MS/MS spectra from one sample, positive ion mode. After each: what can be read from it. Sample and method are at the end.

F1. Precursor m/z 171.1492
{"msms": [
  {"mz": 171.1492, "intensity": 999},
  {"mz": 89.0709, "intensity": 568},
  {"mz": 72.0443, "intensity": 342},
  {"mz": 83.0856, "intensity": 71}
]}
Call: Peaks explained: 89.0709 C3H9N2O+, 83.0856 C6H11+, 72.0443 C3H6NO+. Likely formula C9H18N2O ([M+H]+, ion C9H19N2O+). Retention time: 181 s. Energy setting: 30.
Chance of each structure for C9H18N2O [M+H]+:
- 3-Cyclohexyl-1,1-dimethylurea, CN(C)C(=O)NC1CCCCC1 23%
- not listed 77%

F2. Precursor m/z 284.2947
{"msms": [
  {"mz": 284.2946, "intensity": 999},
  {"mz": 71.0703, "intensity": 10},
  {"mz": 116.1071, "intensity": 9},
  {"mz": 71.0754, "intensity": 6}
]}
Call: Tentative composition C18H38NO+. Retention time: 186 s. Energy setting: 30.

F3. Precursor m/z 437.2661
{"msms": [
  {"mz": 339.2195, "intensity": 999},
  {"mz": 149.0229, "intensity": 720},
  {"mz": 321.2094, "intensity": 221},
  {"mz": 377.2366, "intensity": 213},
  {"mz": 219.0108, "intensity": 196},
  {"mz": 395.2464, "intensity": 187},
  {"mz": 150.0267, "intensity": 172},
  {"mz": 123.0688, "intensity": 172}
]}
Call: Ion formula C23H42KO5+; adduct and structure open. This ion alone may not settle the call. Retention time: 187 s. Energy setting: 30.

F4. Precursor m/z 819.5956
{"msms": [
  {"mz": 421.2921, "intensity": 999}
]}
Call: Tentative composition C46H84NaO10+. Retention time: 187 s. Energy setting: 30.

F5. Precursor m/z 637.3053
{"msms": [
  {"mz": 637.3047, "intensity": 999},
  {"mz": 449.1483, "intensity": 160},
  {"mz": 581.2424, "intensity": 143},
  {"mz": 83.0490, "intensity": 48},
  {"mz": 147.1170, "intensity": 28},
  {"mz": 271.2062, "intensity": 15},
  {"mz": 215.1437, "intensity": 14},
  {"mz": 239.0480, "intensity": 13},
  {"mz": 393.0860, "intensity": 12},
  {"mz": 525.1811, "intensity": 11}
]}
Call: Mass differences fit C4H8 to 581.2424. Main product ions: 581.2424 C29H43O8P2+, 449.1483 C19H31O8P2+, 271.2062 C19H27O+, 215.1437 C15H19O+, 147.1170 C11H15+, 83.0490 C5H7O+. Tentative composition C33H51O8P2+. Retention time: 188 s. Energy setting: 30.
Chance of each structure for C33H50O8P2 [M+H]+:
- CC(C)(C)c1ccc(OP2(=O)OCC3(CO2)COP(=O)(Oc2ccc(C(C)(C)C)cc2C(C)(C)C)OC3)c(C(C)(C)C)c1 41%
- not listed 59%

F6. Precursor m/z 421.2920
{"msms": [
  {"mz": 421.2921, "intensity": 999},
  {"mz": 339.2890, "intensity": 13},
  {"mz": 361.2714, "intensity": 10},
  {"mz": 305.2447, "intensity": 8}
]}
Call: Mass differences fit C2H4O2 to 361.2714. Peaks explained: 361.2714 C21H38NaO3+, 339.2890 C21H39O3+, 305.2447 C18H34NaO2+. Tentative composition C23H42NaO5+. Retention time: 188 s. Energy setting: 30.

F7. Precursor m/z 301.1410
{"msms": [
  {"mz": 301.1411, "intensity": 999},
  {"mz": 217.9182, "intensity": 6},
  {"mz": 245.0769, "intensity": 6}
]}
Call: Ion formula C16H22NaO4+; adduct and structure open. This scan alone may not settle the call. Retention time: 192 s. Energy setting: 30.

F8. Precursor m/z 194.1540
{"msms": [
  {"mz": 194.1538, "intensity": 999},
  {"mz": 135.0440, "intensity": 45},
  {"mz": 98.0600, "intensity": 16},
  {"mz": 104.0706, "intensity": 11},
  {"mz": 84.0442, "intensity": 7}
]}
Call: Tentative composition C12H20NO+. This spectrum alone may not be enough to confirm it. Retention time: 192 s. Energy setting: 30.

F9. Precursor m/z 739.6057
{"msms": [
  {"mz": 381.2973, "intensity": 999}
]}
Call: Ion formula C42H84NaO8+; adduct and structure open. Retention time: 194 s. Energy setting: 30.

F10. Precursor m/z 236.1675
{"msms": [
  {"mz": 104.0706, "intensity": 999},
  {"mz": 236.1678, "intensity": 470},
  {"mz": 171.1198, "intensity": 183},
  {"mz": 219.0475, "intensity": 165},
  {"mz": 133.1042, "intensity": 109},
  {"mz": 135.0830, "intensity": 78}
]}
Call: Formula candidates: C11H26NO2S+ (58% of fragment height). Assuming C11H26NO2S+: fragments: 171.1198 C10H19S+, 104.0706 C4H10NO2+. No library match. Retention time: 195 s. Energy setting: 30.

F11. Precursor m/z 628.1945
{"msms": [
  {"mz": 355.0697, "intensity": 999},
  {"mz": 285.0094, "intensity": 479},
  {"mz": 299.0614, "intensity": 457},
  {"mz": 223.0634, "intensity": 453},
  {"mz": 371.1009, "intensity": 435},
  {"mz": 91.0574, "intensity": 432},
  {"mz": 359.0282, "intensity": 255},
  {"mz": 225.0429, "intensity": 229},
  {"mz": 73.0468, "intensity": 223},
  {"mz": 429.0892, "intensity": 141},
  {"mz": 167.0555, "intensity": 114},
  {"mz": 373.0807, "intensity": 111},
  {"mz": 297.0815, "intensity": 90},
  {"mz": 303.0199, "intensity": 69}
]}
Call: Reads as siloxane background ion. Retention time: 198 s. Energy setting: 30.

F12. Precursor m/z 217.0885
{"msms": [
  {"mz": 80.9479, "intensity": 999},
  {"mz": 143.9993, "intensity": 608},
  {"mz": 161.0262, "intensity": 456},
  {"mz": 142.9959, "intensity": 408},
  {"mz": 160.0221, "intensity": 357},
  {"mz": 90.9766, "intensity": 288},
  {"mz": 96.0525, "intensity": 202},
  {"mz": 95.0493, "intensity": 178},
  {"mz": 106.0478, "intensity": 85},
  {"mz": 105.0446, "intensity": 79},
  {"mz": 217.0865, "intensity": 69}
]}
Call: Mass differences fit C4H8 to 161.0262. Low-mass fragments fit 95.0493 C6H7O+. Formula: undetermined. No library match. Retention time: 201 s. Energy setting: 30.

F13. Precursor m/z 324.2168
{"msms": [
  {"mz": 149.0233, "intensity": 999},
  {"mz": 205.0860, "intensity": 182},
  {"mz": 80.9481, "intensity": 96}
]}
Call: [M+NH4]+ of C18H26O4; a weak lead is 2-O-(3-methylbutyl) 1-O-pentyl benzene-1,2-dicarboxylate, CCCCCOC(=O)c1ccccc1C(=O)OCCC(C)C or something close to it. Retention time: 202 s. Energy setting: 30.

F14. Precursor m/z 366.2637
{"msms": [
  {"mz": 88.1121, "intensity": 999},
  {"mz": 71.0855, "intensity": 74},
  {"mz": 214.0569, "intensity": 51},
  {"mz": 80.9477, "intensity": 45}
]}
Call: Fragment formulas: 88.1121 C5H14N+, 71.0855 C5H11+. Tentative composition C21H36NO4+. Retention time: 202 s. Energy setting: 30.

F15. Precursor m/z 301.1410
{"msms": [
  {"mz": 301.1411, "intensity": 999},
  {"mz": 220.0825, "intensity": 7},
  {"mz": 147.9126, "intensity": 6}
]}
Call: Ion formula C16H22NaO4+; adduct and structure open. This scan alone may not settle the call. Retention time: 204 s. Energy setting: 30.

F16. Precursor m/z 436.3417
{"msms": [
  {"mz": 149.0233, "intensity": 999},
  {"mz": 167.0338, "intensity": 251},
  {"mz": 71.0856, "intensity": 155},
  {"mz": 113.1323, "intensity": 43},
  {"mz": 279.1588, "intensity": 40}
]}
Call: Assigned ions: 167.0338 C8H7O4+, 149.0233 C8H5O3+. Likely formula C26H42O4 ([M+NH4]+, ion C26H46NO4+). Retention time: 204 s. Energy setting: 30.
Chance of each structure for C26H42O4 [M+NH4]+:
- Dinonyl phthalate, CCCCCCCCCOC(=O)c1ccccc1C(=O)OCCCCCCCCC 11%
- Octyl decyl phthalate, CCCCCCCCCCOC(=O)c1ccccc1C(=O)OCCCCCCCC 5%
- 1-O-heptyl 2-O-undecyl benzene-1,2-dicarboxylate, CCCCCCCCCCCOC(=O)c1ccccc1C(=O)OCCCCCCC 4%
- bis(2-ethylheptyl) benzene-1,2-dicarboxylate, CCCCCC(CC)COC(=O)c1ccccc1C(=O)OCC(CC)CCCCC 3%
- not listed 77%

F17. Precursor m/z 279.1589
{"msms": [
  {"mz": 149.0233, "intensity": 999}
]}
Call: Tentatively MEHP, CCCCC(CC)COC(=O)c1ccccc1C(=O)O (C16H22O4, [M+H]+). Retention time: 205 s. Energy setting: 30.
Chance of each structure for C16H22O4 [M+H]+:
- MEHP, CCCCC(CC)COC(=O)c1ccccc1C(=O)O 66%
- Octyl hydrogen phthalate, CCCCCCCCOC(=O)c1ccccc1C(=O)O 4%
- not listed 30%

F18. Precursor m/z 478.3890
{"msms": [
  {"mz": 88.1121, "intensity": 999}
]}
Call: Tentative composition C29H52NO4+. Retention time: 205 s. Energy setting: 30.

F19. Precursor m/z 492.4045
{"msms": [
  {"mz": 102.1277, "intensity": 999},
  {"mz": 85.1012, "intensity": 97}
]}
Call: Assigned ions: 102.1277 C6H16N+, 85.1012 C6H13+. Tentative composition C30H54NO4+. Retention time: 206 s. Energy setting: 30.

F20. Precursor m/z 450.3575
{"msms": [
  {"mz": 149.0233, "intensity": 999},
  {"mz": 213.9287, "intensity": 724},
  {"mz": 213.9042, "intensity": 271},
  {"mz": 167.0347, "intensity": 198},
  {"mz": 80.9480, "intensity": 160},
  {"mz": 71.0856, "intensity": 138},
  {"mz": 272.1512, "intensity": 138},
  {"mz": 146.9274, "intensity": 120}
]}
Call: Fragments: 167.0347 C8H7O4+, 149.0233 C8H5O3+, 71.0856 C5H11+. Tentative composition C27H48NO4+. Much of the strong signal is not assigned to this ion. Retention time: 206 s. Energy setting: 30.

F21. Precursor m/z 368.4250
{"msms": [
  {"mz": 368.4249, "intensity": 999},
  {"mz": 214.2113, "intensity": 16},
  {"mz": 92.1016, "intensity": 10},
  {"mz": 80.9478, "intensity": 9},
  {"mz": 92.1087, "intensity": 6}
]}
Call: Tentative composition C25H54N+. Retention time: 208 s. Energy setting: 30.

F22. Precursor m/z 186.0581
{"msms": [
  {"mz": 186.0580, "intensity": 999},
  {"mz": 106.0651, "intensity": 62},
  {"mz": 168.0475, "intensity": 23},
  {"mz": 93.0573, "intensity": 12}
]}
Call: Mass differences fit H2O to 168.0475. Tentative composition C8H12NO2S+. This spectrum alone may not be enough to confirm it. Retention time: 209 s. Energy setting: 30.

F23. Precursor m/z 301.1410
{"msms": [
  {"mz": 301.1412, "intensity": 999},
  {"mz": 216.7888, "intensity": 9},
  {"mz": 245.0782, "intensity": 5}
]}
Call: Mass differences fit C4H8 to 245.0782. Ion formula C16H22NaO4+; adduct and structure open. This scan alone may not settle the call. Retention time: 212 s. Energy setting: 30.

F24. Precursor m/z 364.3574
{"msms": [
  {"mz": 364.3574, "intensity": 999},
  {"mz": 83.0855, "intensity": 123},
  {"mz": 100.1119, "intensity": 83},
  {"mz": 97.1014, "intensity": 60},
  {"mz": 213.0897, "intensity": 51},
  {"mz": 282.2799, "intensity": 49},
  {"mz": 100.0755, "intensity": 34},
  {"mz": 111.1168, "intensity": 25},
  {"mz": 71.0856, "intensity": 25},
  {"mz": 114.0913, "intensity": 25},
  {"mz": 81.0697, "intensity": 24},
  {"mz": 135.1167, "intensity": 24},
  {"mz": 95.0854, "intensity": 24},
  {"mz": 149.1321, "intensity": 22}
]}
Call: Assigned ions: 100.1119 C6H14N+, 83.0855 C6H11+. Likely formula C24H45NO ([M+H]+, ion C24H46NO+). Retention time: 213 s. Energy setting: 30.

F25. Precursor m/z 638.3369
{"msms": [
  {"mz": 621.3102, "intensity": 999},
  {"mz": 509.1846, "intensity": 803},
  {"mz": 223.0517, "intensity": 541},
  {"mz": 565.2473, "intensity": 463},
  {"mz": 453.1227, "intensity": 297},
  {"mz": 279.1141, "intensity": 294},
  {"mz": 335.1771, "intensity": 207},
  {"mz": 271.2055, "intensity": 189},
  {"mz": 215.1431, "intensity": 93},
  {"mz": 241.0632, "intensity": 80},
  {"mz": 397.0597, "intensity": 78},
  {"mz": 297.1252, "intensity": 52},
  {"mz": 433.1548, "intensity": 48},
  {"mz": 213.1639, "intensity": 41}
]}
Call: Mass differences fit NH3 to 621.3102. Assigned ions: 621.3102 C33H51O7P2+, 509.1846 C25H35O7P2+, 223.0517 C11H12O3P+. Tentative composition C33H54NO7P2+. Retention time: 214 s. Energy setting: 30.
Chance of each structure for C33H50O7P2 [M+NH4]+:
- CC(C)(C)c1ccc(OP2OCC3(CO2)COP(=O)(Oc2ccc(C(C)(C)C)cc2C(C)(C)C)OC3)c(C(C)(C)C)c1 39%
- not listed 61%

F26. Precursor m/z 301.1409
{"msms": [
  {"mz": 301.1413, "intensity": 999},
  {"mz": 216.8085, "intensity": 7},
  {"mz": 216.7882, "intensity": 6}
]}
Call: Tentative composition C16H22NaO4+. This scan alone may not settle the call. Retention time: 214 s. Energy setting: 30.

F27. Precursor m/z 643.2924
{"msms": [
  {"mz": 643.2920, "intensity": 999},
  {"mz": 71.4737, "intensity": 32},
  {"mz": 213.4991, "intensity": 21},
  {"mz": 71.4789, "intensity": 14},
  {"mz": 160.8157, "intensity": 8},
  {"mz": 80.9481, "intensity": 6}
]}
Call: Ion formula C33H50NaO7P2+; adduct and structure open. This ion alone may not settle the call. Retention time: 215 s. Energy setting: 30.

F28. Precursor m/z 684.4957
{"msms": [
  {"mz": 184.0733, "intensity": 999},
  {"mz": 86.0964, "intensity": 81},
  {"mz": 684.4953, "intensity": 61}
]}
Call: Main product ions: 184.0733 C5H15NO4P+, 86.0964 C5H12N+. Likely formula C38H72NO8P ([M+H-H2O]+, ion C38H71NO7P+). Retention time: 216 s. Energy setting: 30.

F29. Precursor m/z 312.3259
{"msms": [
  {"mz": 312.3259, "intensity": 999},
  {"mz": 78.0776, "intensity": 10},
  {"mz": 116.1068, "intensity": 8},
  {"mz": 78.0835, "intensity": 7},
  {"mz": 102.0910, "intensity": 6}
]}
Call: Ion formula C20H42NO+; adduct and structure open. This scan alone may not settle the call. Retention time: 216 s. Energy setting: 30.

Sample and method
Organism: Homo sapiens
MS platform: Thermo Q Exactive HF hybrid Orbitrap
Genotype: HADHA mutant
Material: iPSC-derived cardiomyocytes
Method: reversed phase C18, positive mode
Treatment: fatty acid supplementation
Mass range: lowmz
Time: 12 days
Project: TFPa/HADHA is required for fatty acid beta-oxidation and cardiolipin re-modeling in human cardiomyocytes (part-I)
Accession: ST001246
